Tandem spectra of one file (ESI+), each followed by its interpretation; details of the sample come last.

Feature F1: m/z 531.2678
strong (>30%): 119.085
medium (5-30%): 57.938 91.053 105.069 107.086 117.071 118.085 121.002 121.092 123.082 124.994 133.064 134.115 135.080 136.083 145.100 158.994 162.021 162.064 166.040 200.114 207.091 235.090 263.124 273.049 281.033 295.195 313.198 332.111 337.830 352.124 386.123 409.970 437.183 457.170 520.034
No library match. Formula: undetermined. Fragments with one fitting formula: 119.085 C9H11+, 118.085 C5H12NO2+, 107.086 C8H11+. tR 300 s.

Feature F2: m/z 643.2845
strong (>30%): 283.021 361.270
medium (5-30%): 131.086 [C10H11+] 133.064 [C9H9O+] 133.101 [C10H13+] 134.103 137.095 [C9H13O+] 142.069 147.112 157.014 [C6H5O5+] 199.150 203.179 [C15H23+] 213.060 [C6H13O8+] 231.138 [C15H19O2+] 252.157 265.010 279.974 284.021 285.027 309.059 315.130 333.075 333.964 349.091 355.104 [C16H19O9+] 363.276 390.926 401.267 402.180 433.207 437.203 439.823 450.041 509.692 602.022 643.275
Probably LPI 20:4, C29H49O12P, as [M+Na]+. tR 315 s.

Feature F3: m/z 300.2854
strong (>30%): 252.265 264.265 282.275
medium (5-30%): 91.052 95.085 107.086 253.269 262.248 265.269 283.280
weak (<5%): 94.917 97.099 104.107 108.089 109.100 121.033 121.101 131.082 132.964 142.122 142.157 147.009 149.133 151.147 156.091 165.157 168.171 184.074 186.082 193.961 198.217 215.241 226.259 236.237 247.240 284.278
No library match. Formula: undetermined. Losses from the precursor: H2O to 282.275, 2 H2O to 264.265. Fragments with one fitting formula: 95.085 C7H11+. tR 330 s.

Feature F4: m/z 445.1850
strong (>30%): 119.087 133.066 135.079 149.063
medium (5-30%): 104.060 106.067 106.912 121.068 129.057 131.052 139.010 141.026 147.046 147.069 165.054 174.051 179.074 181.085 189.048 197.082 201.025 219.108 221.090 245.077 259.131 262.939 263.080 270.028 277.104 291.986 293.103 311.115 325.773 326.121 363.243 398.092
Tentative composition C24H29O8+. A better scan would help confirm this. Some main peaks are unassigned, so the spectrum may be mixed. tR 225 s.

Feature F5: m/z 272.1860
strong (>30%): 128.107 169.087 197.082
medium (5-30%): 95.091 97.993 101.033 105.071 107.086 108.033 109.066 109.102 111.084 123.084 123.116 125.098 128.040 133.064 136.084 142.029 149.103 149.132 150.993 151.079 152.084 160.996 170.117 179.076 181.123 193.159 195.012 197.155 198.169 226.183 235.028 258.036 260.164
Tentative composition C14H26NO4+. A better scan would help confirm this. tR 215 s.

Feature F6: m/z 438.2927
strong (>30%): 266.283 [C18H36N+] 284.293 [C18H38NO+]
medium (5-30%): 267.285 285.295 364.257 420.281 438.294 [C21H45NO6P+ precursor]
weak (<5%): 95.084 111.105 111.119 112.109 124.999 127.117 136.926 140.065 152.011 153.101 155.009 169.025 184.073 184.202 195.988 225.224 241.133 244.027 265.268 266.221 268.287 269.291 286.985 287.086 324.035 346.257 365.260 394.203 421.284
A weak lead: LPE O-16:1, C21H44NO6P, [M+H]+. A better scan would help confirm this. tR 358 s.

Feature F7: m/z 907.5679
strong (>30%): 313.271 [C19H37O3+] 454.288
medium (5-30%): 216.062 [C5H15NO6P+] 282.276 [C18H36NO+] 314.274 393.236 436.276 437.281 455.291
weak (<5%): 142.026 155.010 184.074 239.235 283.281 315.277 394.239 438.281 456.294 496.336
Tentative composition C42H89N2O14P2+. A better scan would help confirm this. tR 353 s.

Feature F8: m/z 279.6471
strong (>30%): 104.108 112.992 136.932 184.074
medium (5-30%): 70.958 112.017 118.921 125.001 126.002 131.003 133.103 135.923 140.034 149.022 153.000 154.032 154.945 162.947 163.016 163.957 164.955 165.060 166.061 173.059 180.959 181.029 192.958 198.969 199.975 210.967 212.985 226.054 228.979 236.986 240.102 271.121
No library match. Formula: undetermined. tR 339 s.

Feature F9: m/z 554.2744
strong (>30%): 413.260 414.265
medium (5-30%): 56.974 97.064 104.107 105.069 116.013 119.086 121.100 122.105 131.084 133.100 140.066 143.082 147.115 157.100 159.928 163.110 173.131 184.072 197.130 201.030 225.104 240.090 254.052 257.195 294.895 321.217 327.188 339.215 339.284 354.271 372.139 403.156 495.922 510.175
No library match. Candidate ion formulas, none certain: C26H45NNaO8S+ (96% of fragment height). Fragments with one fitting formula: 119.086 C9H11+, 104.107 C5H14NO+. tR 364 s.

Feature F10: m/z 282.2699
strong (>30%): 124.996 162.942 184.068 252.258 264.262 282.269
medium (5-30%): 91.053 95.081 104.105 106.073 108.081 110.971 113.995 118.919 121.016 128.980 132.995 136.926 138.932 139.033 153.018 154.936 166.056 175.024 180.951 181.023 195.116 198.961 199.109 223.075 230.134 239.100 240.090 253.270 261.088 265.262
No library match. Formula: undetermined. Losses from the precursor: CH2O to 252.258. tR 331 s.

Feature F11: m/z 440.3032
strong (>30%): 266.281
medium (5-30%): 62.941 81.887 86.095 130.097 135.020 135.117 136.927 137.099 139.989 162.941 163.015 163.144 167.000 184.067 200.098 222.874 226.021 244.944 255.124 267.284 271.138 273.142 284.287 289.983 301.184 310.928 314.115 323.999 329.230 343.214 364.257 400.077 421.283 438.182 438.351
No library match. Formula: undetermined. Fragments with one fitting formula: 135.117 C10H15+, 86.095 C5H12N+. tR 364 s.

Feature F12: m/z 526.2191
strong (>30%): 182.029 [C4H8NO7+] 220.080 238.088 [C12H16NO2S+] 248.166 [C12H26NO2S+] 265.126 278.157 279.161 294.152
medium (5-30%): 123.048 [C4H11O2S+] 140.076 166.034 [C4H8NO6+] 177.071 [C14H9+] 192.087 [C7H14NO5+] 212.109 [C11H18NOS+] 217.842 222.094 [C12H16NOS+] 223.094 231.041 239.095 [C9H19O5S+] 240.137 253.084 253.145 [C11H25O4S+] 262.130 268.043 276.145 [C12H22NO6+] 295.121 [C12H23O6S+] 295.167 323.108 [C15H19N2O4S+] 341.119 [C16H21O8+] 351.176 367.407 379.170 380.177 423.188 424.199 451.188 [C22H31N2O6S+]
Tentative composition C24H36N3O8S+. tR 195 s.

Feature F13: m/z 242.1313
strong (>30%): 116.063 151.032 168.058 [C9H11ClN+] 170.055
medium (5-30%): 115.056 130.066 131.075 132.080 [C9H10N+] 133.089 152.035 153.031 169.061 171.060
weak (<5%): 103.056 104.060 105.073 109.074 116.979 117.065 118.063 133.067 135.006 139.003 139.033 140.023 143.060 144.061 150.868 154.031 155.033 166.041 170.102 179.039 184.056 186.070 188.064
[M+H]+ of C13H20ClNO, probably threo-Dihydrobupropion, CC(NC(C)(C)C)C(O)c1cccc(Cl)c1. Class: Benzene and substituted derivatives. A better scan would help confirm this. tR 172 s.
Possible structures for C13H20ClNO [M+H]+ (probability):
- 89% threo-Dihydrobupropion, CC(NC(C)(C)C)C(O)c1cccc(Cl)c1
- 11% none of these

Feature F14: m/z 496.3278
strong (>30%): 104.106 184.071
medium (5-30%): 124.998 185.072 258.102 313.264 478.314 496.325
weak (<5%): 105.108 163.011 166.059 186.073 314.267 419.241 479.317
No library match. Formula: undetermined. Fragments with one fitting formula: 104.106 C5H14NO+. tR 354 s.

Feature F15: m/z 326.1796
strong (>30%): 181.068 [C10H13OS+] 237.132 [C14H21OS+]
medium (5-30%): 107.050 [C7H7O+] 108.053 109.112 119.089 [C6H15S+] 123.026 [C7H7S+] 128.113 131.006 132.055 139.020 [C7H7OS+] 147.059 147.081 148.082 153.078 154.041 161.042 [C10H9S+] 163.058 [C10H11S+] 165.016 170.048 178.997 179.926 182.070 183.032 199.156 207.047 223.152 [C14H23S+] 227.124 238.137 240.127 249.114 253.086 284.116 295.902 306.210 324.024
C17H28NO3S+; most likely C17H27NO3S as [M+H]+. No structure assigned. A better scan would help confirm this. tR 234 s.

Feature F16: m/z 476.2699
strong (>30%): 313.269 433.229 [C19H39NaO7P+]
medium (5-30%): 118.926 120.967 [C2H2O4P+] 136.931 176.993 192.955 195.003 210.976 308.943 314.279 339.286 [C19H40NaO3+] 353.262 [C19H38NaO4+] 415.217 431.190 433.322 434.236 449.194 476.269 [C21H44NNaO7P+ precursor]
weak (<5%): 123.119 145.998 [C2H6NNaO3P+] 164.009 166.946 205.008 219.209 228.970 252.916 290.928 305.974 309.945 312.901 337.274 364.960 435.237 450.204 467.192
A weak lead: LPE 16:0, C21H44NO7P, [M+Na]+. A better scan would help confirm this. tR 353 s.

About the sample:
Sample origin: Homo sapiens
MS platform: maXis
Material: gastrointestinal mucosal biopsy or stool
Method: organic extract, maXis
Title: Human dataset
Repository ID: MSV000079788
